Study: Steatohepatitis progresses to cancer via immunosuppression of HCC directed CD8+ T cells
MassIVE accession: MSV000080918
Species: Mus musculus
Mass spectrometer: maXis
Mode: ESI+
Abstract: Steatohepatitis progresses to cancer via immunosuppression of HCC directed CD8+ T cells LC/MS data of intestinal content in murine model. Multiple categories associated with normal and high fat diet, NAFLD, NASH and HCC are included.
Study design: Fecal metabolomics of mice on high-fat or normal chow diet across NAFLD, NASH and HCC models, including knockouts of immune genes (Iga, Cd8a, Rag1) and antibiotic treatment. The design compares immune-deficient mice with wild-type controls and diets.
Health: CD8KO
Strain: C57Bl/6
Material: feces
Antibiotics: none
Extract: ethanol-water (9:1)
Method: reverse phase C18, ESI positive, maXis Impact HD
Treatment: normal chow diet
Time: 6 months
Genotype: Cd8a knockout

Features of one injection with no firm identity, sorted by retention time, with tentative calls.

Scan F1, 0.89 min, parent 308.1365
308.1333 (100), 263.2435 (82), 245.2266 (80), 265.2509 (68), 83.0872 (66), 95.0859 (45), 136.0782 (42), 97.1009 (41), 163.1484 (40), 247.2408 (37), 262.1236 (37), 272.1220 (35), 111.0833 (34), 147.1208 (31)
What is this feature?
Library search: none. No confident formula. By mass alone: 97.1009 C7H13+, 83.0872 C6H11+.

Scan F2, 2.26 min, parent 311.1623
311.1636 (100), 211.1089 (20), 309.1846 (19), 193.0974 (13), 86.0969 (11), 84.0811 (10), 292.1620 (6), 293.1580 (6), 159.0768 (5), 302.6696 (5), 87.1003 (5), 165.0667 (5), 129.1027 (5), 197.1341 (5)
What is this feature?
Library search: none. No confident formula. By mass alone: 86.0969 C5H12N+, 84.0811 C5H10N+.

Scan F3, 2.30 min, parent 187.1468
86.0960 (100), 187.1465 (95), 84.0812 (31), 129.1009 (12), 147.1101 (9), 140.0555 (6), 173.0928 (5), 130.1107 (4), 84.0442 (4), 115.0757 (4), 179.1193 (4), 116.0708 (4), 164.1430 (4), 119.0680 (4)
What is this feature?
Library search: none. No confident formula.

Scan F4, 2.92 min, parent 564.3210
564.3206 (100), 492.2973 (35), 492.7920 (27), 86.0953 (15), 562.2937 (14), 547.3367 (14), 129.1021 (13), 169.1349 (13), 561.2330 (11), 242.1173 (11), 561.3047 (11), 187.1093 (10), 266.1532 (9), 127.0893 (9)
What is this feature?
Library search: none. No confident formula.

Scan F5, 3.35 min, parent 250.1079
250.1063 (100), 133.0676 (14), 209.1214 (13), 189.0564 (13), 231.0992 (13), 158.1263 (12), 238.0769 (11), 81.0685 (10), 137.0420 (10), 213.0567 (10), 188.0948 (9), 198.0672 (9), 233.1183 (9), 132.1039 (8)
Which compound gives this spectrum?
Tentative composition C11H17NNaO4+. Another ion of the same compound would help confirm this.

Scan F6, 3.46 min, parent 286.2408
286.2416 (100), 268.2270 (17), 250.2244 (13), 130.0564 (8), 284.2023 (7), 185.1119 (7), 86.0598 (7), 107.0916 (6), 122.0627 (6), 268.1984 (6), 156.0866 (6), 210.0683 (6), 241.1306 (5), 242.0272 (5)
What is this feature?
Tentative composition C16H32NO3+. A better scan would help confirm this.

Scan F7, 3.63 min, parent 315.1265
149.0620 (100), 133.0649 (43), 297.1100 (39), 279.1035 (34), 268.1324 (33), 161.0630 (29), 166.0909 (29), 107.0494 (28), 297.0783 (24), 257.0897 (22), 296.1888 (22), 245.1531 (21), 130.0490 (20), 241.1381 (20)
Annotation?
Composition C18H19O5+; not identified further. A better scan would help confirm this. Much of the strong signal is not assigned to this ion.

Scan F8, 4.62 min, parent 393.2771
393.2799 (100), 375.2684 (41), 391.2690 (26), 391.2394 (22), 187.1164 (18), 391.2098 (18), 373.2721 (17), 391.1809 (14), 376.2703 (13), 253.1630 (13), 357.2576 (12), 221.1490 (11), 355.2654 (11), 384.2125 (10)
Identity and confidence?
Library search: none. No confident formula. Losses from the precursor: H2O to 375.2684, HF to 373.2721, 2 H2O to 357.2576.

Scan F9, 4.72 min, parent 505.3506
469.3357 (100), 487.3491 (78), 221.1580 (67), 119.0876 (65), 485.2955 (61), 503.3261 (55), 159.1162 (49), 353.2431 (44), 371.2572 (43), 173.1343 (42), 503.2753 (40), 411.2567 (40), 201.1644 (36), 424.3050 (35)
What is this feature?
Tentative composition C30H49O6+.

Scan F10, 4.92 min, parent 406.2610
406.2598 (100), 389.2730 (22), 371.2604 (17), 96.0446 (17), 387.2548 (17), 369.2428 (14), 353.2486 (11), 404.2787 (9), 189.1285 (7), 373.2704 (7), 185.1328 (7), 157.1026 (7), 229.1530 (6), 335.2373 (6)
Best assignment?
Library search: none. No confident formula. By mass alone: 157.1026 C12H13+.

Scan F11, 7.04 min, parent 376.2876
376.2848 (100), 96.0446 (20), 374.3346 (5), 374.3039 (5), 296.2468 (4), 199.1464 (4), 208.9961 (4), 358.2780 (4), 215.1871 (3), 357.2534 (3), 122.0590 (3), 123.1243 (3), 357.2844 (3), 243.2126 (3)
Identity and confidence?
Tentative composition C23H38NO3+. A better scan would help confirm this.

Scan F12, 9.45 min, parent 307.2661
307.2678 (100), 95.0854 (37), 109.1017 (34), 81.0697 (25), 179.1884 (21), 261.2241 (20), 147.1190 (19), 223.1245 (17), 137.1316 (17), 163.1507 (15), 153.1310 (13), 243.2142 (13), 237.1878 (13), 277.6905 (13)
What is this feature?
Tentative composition C20H35O2+.

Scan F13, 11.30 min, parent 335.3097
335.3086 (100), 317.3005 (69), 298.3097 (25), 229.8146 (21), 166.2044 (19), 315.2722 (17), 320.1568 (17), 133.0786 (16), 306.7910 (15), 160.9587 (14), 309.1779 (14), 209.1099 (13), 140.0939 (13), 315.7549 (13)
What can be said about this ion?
Tentative composition C21H39N2O+. A better scan would help confirm this.
